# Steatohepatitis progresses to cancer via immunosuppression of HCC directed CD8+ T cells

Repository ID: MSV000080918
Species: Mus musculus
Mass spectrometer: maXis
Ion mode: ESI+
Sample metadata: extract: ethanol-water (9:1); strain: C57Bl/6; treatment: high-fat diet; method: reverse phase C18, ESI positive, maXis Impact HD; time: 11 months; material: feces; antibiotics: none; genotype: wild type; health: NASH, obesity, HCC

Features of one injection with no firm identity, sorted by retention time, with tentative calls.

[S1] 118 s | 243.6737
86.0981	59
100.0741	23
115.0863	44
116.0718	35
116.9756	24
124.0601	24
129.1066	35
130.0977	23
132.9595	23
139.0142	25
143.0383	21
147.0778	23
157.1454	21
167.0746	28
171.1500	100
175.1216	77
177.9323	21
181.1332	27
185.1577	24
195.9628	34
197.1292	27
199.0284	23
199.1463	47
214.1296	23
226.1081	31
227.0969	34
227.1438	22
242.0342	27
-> Unknown.

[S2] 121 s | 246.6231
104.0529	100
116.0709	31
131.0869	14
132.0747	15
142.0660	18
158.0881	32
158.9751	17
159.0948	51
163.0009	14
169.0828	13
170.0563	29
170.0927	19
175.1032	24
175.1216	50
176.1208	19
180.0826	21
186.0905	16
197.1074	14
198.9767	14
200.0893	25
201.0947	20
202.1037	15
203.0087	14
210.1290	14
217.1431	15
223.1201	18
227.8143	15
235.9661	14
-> Not annotated.

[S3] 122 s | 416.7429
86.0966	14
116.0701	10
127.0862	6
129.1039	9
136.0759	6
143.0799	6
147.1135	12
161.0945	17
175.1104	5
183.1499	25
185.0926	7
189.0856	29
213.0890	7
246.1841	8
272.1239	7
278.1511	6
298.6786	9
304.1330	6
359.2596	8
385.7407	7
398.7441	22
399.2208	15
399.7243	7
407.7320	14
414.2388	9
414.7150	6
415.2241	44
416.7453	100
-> Small ions: 147.1135 C6H15N2O2+, 136.0759 C8H10NO+, 86.0966 C5H12N+.
